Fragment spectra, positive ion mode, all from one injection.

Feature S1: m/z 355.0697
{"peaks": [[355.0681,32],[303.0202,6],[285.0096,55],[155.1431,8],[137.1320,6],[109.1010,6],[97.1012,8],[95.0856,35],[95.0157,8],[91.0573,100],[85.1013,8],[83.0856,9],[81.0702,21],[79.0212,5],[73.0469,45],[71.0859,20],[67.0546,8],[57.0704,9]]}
Likely metal adduct ion. Retention time: 407 s.

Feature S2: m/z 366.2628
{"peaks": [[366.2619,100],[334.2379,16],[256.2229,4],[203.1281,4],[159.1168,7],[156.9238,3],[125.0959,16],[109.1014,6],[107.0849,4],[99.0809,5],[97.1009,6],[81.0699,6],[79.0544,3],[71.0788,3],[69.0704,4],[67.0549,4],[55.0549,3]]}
Ion formula probably C21H36NO4+. This scan alone may not settle the call. Retention time: 408 s.
Fragment ions: 55.0549 C4H7+; 67.0549 C5H7+; 69.0704 C5H9+; 79.0544 C6H7+; 81.0699 C6H9+; 97.1009 C7H13+; 99.0809 C6H11O+; 107.0849 C8H11+; 109.1014 C8H13+; 125.0959 C8H13O+; 159.1168 C12H15+; 203.1281 C10H19O4+ (loss of C11H17N); 334.2379 C20H32NO3+ (loss of CH4O); 366.2619 C21H36NO4+ precursor

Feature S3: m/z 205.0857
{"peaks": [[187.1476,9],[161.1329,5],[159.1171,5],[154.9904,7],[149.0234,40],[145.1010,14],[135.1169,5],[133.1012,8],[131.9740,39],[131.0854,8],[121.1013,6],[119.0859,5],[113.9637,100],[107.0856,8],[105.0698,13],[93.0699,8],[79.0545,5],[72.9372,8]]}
Composition C12H13O3+; not identified further. Much of the strong signal is not assigned to this ion. Retention time: 408 s.

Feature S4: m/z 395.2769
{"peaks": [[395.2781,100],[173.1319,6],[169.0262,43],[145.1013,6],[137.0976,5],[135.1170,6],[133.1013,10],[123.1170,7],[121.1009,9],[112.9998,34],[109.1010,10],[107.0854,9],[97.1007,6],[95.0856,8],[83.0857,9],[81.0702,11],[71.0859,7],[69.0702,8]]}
Ion formula probably C21H40NaO5+. This ion alone may not settle the call. Retention time: 408 s.
Fragment ions: 69.0702 C5H9+; 71.0859 C5H11+; 81.0702 C6H9+; 83.0857 C6H11+; 95.0856 C7H11+; 97.1007 C7H13+; 107.0854 C8H11+; 109.1010 C8H13+; 121.1009 C9H13+; 123.1170 C9H15+; 133.1013 C10H13+; 135.1170 C10H15+; 145.1013 C11H13+; 173.1319 C13H17+; 395.2781 C21H40NaO5+ precursor

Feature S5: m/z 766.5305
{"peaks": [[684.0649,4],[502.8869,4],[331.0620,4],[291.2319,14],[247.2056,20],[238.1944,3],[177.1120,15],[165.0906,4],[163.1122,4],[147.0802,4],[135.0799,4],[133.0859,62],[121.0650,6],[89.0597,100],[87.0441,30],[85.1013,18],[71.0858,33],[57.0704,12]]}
Tentatively CCCCCCCCCc1ccc(OCCOCCOCCOCCOCCOCCOCCOCCOCCOCCOCCOCCO)cc1 or a related isomer (C39H72O13, [M+NH4]+). Class: Phenol ethers. Retention time: 409 s.
Fragment ions: 57.0704 C4H9+; 71.0858 C5H11+; 85.1013 C6H13+; 87.0441 C4H7O2+; 89.0597 C4H9O2+; 121.0650 C8H9O+; 133.0859 C6H13O3+; 135.0799 C9H11O+; 147.0802 C10H11O+; 163.1122 C11H15O+; 177.1120 C8H17O4+; 247.2056 C17H27O+; 291.2319 C19H31O2+
Candidates for C39H72O13 [M+NH4]+, with the chance of each: CCCCCCCCCc1ccc(OCCOCCOCCOCCOCCOCCOCCOCCOCCOCCOCCOCCO)cc1 0.34; CCCCCCC(C)(C)c1ccc(OCCOCCOCCOCCOCCOCCOCCOCCOCCOCCOCCOCCO)cc1 0.10; CCC(C)CCC(CC)c1ccc(OCCOCCOCCOCCOCCOCCOCCOCCOCCOCCOCCOCCO)cc1 0.06; CCCCC(CCCC)c1ccc(OCCOCCOCCOCCOCCOCCOCCOCCOCCOCCOCCOCCO)cc1 0.03; none of these 0.47

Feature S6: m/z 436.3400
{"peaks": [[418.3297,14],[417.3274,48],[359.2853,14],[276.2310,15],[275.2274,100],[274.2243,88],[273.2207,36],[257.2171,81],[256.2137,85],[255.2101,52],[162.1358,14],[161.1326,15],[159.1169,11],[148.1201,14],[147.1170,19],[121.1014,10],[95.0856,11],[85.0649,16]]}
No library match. Formula: undetermined. By mass alone: 161.1326 C12H17+, 159.1169 C12H15+, 147.1170 C11H15+, 121.1014 C9H13+, 95.0856 C7H11+, 85.0649 C5H9O+. Retention time: 410 s.

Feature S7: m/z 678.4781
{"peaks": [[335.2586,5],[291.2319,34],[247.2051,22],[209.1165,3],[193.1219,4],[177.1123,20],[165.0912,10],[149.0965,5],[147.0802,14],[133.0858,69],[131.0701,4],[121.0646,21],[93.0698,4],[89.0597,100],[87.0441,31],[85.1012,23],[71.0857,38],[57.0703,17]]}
Tentatively CC(C)CCCCCCc1ccc(OCCOCCOCCOCCOCCOCCOCCOCCOCCOCCO)cc1 or a related isomer (C35H64O11, [M+NH4]+). Class: Phenol ethers. Retention time: 411 s.
Fragment ions: 57.0703 C4H9+; 71.0857 C5H11+; 85.1012 C6H13+; 87.0441 C4H7O2+; 89.0597 C4H9O2+; 121.0646 C8H9O+; 133.0858 C6H13O3+; 147.0802 C10H11O+; 149.0965 C10H13O+; 165.0912 C10H13O2+; 177.1123 C8H17O4+; 193.1219 C12H17O2+; 247.2051 C17H27O+; 291.2319 C19H31O2+; 335.2586 C21H35O3+
Candidates for C35H64O11 [M+NH4]+, with the chance of each: CCCCCCCCCc1ccc(OCCOCCOCCOCCOCCOCCOCCOCCOCCOCCO)cc1 0.29; CCCCCCC(C)(C)c1ccc(OCCOCCOCCOCCOCCOCCOCCOCCOCCOCCO)cc1 0.14; CC(C)C(C)CC(C)(C)c1ccc(OCCOCCOCCOCCOCCOCCOCCOCCOCCOCCO)cc1 0.06; CC(C)CCCCCCc1ccc(OCCOCCOCCOCCOCCOCCOCCOCCOCCOCCO)cc1 0.03; none of these 0.48

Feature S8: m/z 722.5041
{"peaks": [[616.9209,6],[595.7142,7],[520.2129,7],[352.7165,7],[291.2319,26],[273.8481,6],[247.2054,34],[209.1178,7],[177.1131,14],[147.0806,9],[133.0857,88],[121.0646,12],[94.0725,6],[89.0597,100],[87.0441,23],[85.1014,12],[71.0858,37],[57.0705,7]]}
Tentatively CCCCCCCCCc1ccc(OCCOCCOCCOCCOCCOCCOCCOCCOCCOCCOCCO)cc1 or a related isomer (C37H68O12, [M+NH4]+). Class: Phenol ethers. Retention time: 411 s.
Fragment ions: 57.0705 C4H9+; 71.0858 C5H11+; 85.1014 C6H13+; 87.0441 C4H7O2+; 89.0597 C4H9O2+; 121.0646 C8H9O+; 133.0857 C6H13O3+; 147.0806 C10H11O+; 209.1178 C12H17O3+; 247.2054 C17H27O+; 291.2319 C19H31O2+
Candidates for C37H68O12 [M+NH4]+, with the chance of each: CCCCCCCCCc1ccc(OCCOCCOCCOCCOCCOCCOCCOCCOCCOCCOCCO)cc1 0.37; CCCCCCC(C)(C)c1ccc(OCCOCCOCCOCCOCCOCCOCCOCCOCCOCCOCCO)cc1 0.11; CCC(C)CCC(CC)c1ccc(OCCOCCOCCOCCOCCOCCOCCOCCOCCOCCOCCO)cc1 0.06; none of these 0.46

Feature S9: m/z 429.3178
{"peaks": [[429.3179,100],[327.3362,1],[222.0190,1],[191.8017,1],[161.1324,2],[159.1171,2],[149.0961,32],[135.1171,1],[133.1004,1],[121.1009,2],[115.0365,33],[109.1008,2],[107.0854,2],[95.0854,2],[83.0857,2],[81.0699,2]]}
Ion C22H46NaO6+, likely [M+Na]+ of C22H46O6; structure open. Retention time: 412 s.
Fragment ions: 81.0699 C6H9+; 83.0857 C6H11+; 95.0854 C7H11+; 107.0854 C8H11+; 109.1008 C8H13+; 115.0365 C3H8NaO3+; 121.1009 C9H13+; 149.0961 C10H13O+; 159.1171 C12H15+; 161.1324 C12H17+; 429.3179 C22H46NaO6+ precursor

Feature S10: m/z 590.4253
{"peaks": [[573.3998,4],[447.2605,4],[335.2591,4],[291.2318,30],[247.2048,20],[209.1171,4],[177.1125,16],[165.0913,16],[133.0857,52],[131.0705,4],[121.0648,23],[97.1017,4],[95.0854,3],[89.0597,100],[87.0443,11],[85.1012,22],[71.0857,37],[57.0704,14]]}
Tentatively CCCCCCCCCc1ccc(OCCOCCOCCOCCOCCOCCOCCOCCO)cc1 or a related isomer (C31H56O9, [M+NH4]+). Class: Phenol ethers. Retention time: 412 s.
Fragment ions: 57.0704 C4H9+; 71.0857 C5H11+; 85.1012 C6H13+; 87.0443 C4H7O2+; 97.1017 C7H13+; 121.0648 C8H9O+; 131.0705 C6H11O3+; 165.0913 C10H13O2+; 247.2048 C17H27O+; 291.2318 C19H31O2+; 573.3998 C31H57O9+ (loss of NH3)
Candidates for C31H56O9 [M+NH4]+, with the chance of each: CCCCCCCCCc1ccc(OCCOCCOCCOCCOCCOCCOCCOCCO)cc1 0.42; CCCCCCC(C)(C)c1ccc(OCCOCCOCCOCCOCCOCCOCCOCCO)cc1 0.07; CCC(C)CCC(CC)c1ccc(OCCOCCOCCOCCOCCOCCOCCOCCO)cc1 0.03; none of these 0.48

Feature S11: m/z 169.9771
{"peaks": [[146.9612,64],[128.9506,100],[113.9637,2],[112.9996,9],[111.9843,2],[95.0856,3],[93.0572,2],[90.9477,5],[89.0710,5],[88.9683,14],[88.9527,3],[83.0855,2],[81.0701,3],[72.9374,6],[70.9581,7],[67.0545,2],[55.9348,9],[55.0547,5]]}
Likely inorganic or metal-containing ion. Retention time: 413 s.

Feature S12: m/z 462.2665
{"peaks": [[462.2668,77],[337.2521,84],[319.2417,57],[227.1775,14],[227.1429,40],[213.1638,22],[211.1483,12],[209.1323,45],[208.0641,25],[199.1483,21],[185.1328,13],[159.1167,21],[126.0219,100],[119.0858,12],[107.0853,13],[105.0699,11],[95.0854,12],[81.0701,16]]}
Ion formula probably C26H40NO4S+. Retention time: 413 s.
Fragment ions: 81.0701 C6H9+; 95.0854 C7H11+; 105.0699 C8H9+; 107.0853 C8H11+; 119.0858 C9H11+; 126.0219 C2H8NO3S+; 159.1167 C12H15+; 185.1328 C14H17+; 199.1483 C15H19+; 208.0641 C7H14NO4S+; 209.1323 C16H17+; 211.1483 C16H19+; 213.1638 C16H21+; 227.1429 C16H19O+; 319.2417 C24H31+ (loss of C2H9NO4S); 337.2521 C24H33O+ (loss of C2H7NO3S); 462.2668 C26H40NO4S+ precursor

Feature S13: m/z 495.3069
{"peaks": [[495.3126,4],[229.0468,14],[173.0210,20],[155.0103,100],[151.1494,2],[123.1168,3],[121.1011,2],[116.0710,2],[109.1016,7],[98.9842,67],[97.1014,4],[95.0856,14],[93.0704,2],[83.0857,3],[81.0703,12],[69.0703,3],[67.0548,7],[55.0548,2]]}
Ion C24H48O8P+, likely [M+H]+ of C24H47O8P; structure open. Class: Glycerophospholipids. Retention time: 413 s.
Fragment ions: 67.0548 C5H7+; 81.0703 C6H9+; 95.0856 C7H11+; 98.9842 H4O4P+; 109.1016 C8H13+; 155.0103 C3H8O5P+; 173.0210 C3H10O6P+; 229.0468 C6H14O7P+; 495.3126 C24H48O8P+ precursor

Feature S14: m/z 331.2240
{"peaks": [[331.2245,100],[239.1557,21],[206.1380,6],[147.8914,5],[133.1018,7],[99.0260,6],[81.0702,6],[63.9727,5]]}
Composition C19H32NaO3+; not identified further. This ion alone may not settle the call. Retention time: 415 s.

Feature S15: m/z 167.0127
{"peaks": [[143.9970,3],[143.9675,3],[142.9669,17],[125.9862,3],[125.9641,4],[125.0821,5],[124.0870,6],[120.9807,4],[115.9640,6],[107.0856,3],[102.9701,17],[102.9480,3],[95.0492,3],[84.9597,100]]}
Likely inorganic or metal-containing ion. Retention time: 415 s.

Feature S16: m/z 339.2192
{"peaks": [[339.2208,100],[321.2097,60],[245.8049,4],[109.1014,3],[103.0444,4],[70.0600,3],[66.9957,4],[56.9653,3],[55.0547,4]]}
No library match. Candidate ion formulas, none certain: C19H32ClN2O+ (55% of fragment height). Neutral losses: H2O to 321.2097. By mass alone: 109.1014 C8H13+, 55.0547 C4H7+. Retention time: 418 s.

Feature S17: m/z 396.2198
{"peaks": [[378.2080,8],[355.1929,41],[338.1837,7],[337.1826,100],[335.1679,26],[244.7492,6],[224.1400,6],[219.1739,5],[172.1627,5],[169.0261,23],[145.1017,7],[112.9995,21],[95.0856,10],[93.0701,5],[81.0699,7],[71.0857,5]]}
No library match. Candidate ion formulas, none certain: C21H34NO4S+ (67% of fragment height). Assuming C21H34NO4S+: main product ions: 355.1929 C19H31O4S+, 337.1826 C19H29O3S+, 335.1679 C19H27O3S+, 219.1739 C15H23O+, 145.1017 C11H13+, 95.0856 C7H11+, 93.0701 C7H9+, 81.0699 C6H9+, 71.0857 C5H11+. Retention time: 419 s.

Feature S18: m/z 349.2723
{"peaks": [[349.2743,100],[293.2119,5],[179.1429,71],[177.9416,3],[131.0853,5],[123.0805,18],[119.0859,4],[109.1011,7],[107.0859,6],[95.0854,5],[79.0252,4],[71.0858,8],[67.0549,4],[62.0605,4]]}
Ion C22H37O3+, likely [M+H]+ of C22H36O3; structure open. Retention time: 420 s.
Fragment ions: 67.0549 C5H7+; 71.0858 C5H11+; 95.0854 C7H11+; 107.0859 C8H11+; 109.1011 C8H13+; 119.0859 C9H11+; 123.0805 C8H11O+; 131.0853 C10H11+; 179.1429 C12H19O+ (loss of C10H18O2); 293.2119 C18H29O3+ (loss of C4H8); 349.2743 C22H37O3+ precursor
Candidates for C22H36O3 [M+H]+, with the chance of each: 12,15-Epoxy-13,14-dimethyleicosa-10,12,14-trienoic acid, CCCCCc1oc(C=CCCCCCCCCC(=O)O)c(C)c1C 0.53; none of these 0.47

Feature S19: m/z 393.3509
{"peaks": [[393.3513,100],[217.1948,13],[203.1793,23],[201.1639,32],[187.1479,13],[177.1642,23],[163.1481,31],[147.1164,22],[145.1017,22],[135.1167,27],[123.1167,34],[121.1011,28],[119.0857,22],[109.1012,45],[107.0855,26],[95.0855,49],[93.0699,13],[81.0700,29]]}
Ion formula probably C29H45+. Retention time: 427 s.
Fragment ions: 81.0700 C6H9+; 93.0699 C7H9+; 95.0855 C7H11+; 107.0855 C8H11+; 109.1012 C8H13+; 119.0857 C9H11+; 121.1011 C9H13+; 123.1167 C9H15+; 135.1167 C10H15+; 145.1017 C11H13+; 147.1164 C11H15+; 163.1481 C12H19+; 177.1642 C13H21+; 187.1479 C14H19+; 201.1639 C15H21+ (loss of C14H24); 203.1793 C15H23+ (loss of C14H22); 217.1948 C16H25+ (loss of C13H20); 393.3513 C29H45+ precursor

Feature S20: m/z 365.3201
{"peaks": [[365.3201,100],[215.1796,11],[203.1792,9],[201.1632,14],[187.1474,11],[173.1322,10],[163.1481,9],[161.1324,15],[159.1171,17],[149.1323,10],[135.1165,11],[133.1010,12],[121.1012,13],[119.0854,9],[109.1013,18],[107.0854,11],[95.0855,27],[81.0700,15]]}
Ion formula probably C27H41+. Retention time: 427 s.
Fragment ions: 81.0700 C6H9+; 95.0855 C7H11+; 107.0854 C8H11+; 109.1013 C8H13+; 119.0854 C9H11+; 121.1012 C9H13+; 133.1010 C10H13+; 135.1165 C10H15+; 149.1323 C11H17+; 159.1171 C12H15+; 161.1324 C12H17+; 163.1481 C12H19+; 173.1322 C13H17+ (loss of C14H24); 187.1474 C14H19+ (loss of C13H22); 201.1632 C15H21+ (loss of C12H20); 203.1792 C15H23+ (loss of C12H18); 215.1796 C16H23+ (loss of C11H18); 365.3201 C27H41+ precursor

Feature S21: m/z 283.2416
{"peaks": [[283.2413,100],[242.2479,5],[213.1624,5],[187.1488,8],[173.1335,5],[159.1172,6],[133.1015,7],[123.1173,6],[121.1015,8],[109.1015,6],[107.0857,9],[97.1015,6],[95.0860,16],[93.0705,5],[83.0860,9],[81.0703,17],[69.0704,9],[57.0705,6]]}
Ion formula probably C21H31+. Retention time: 428 s.
Fragment ions: 57.0705 C4H9+; 69.0704 C5H9+; 81.0703 C6H9+; 83.0860 C6H11+; 93.0705 C7H9+ (loss of C14H22); 95.0860 C7H11+ (loss of C14H20); 97.1015 C7H13+ (loss of C14H18); 107.0857 C8H11+ (loss of C13H20); 109.1015 C8H13+ (loss of C13H18); 121.1015 C9H13+ (loss of C12H18); 123.1173 C9H15+ (loss of C12H16); 133.1015 C10H13+ (loss of C11H18); 159.1172 C12H15+ (loss of C9H16); 187.1488 C14H19+ (loss of C7H12); 283.2413 C21H31+ precursor
Candidates, with the chance of each: pregnenediol, CC(O)C1CCC2C3CC=C4CC(O)CCC4(C)C3CCC12C as [M+H-2H2O]+ 0.16; Pregn-4-ene-3,20-diol, CC(O)C1CCC2C3CCC4=CC(O)CCC4(C)C3CCC12C as [M+H-2H2O]+ 0.04; C=CC1CCC2C3CC=C4CC(O)CCC4(C)C3CCC12C as [M+H-H2O]+ 0.04; C=C=CC1CCC2C3CCC4=CCCCC4C3CCC12C as [M+H]+ 0.03; none of these 0.73

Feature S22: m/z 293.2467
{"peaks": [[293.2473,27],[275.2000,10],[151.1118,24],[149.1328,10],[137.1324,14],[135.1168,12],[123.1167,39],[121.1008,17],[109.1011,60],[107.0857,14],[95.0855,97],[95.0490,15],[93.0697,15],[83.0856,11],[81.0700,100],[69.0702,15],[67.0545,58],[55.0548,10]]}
A weak lead: FA 18:3 methyl ester, C19H32O2, [M+H]+. Retention time: 429 s.
Fragment ions: 55.0548 C4H7+; 67.0545 C5H7+; 69.0702 C5H9+; 81.0700 C6H9+; 83.0856 C6H11+; 93.0697 C7H9+; 95.0490 C6H7O+ (loss of C13H26O); 95.0855 C7H11+ (loss of C12H22O2); 107.0857 C8H11+ (loss of C11H22O2); 109.1011 C8H13+ (loss of C11H20O2); 121.1008 C9H13+ (loss of C10H20O2); 123.1167 C9H15+ (loss of C10H18O2); 135.1168 C10H15+ (loss of C9H18O2); 137.1324 C10H17+ (loss of C9H16O2); 149.1328 C11H17+ (loss of C8H16O2); 151.1118 C10H15O+ (loss of C9H18O); 293.2473 C19H33O2+ precursor

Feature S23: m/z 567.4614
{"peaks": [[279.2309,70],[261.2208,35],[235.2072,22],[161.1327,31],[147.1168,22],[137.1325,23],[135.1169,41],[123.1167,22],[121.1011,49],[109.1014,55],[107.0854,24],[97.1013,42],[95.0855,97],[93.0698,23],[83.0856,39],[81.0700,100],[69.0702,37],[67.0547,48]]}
Ion formula probably C34H63O6+. Retention time: 430 s.
Fragment ions: 67.0547 C5H7+; 69.0702 C5H9+; 81.0700 C6H9+; 83.0856 C6H11+; 93.0698 C7H9+; 95.0855 C7H11+; 97.1013 C7H13+; 107.0854 C8H11+; 109.1014 C8H13+; 121.1011 C9H13+; 123.1167 C9H15+; 135.1169 C10H15+; 137.1325 C10H17+; 147.1168 C11H15+; 161.1327 C12H17+; 261.2208 C18H29O+; 279.2309 C18H31O2+

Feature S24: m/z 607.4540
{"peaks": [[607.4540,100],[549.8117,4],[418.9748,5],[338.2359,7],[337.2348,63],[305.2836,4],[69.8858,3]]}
Ion formula probably C34H64NaO7+. This scan alone may not settle the call. Retention time: 431 s.
Fragment ions: 305.2836 C21H37O+; 337.2348 C18H34NaO4+; 607.4540 C34H64NaO7+ precursor

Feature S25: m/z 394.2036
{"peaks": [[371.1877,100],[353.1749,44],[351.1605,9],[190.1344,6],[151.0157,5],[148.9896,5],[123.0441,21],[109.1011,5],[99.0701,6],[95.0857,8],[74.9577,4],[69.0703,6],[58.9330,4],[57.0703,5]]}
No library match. Formula: undetermined. By mass alone: 123.0441 C7H7O2+, 109.1011 C8H13+, 95.0857 C7H11+, 69.0703 C5H9+, 57.0703 C4H9+. Retention time: 431 s.

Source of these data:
Sample origin: Mus musculus
Instrument: Q Exactive
Preparation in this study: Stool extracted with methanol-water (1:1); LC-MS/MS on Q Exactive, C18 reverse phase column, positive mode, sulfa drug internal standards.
Sample metadata: treatment: BBS (control); method: C18 reverse phase, positive mode, Q Exactive; extract: methanol-water (1:1); strain: C57BL/6N; time: post stress; material: stool; sleep: ad libitum; latitude and longitude as deposited: 42.06 N, 87.67 W
Study: ONR Primary - Stool
Accession: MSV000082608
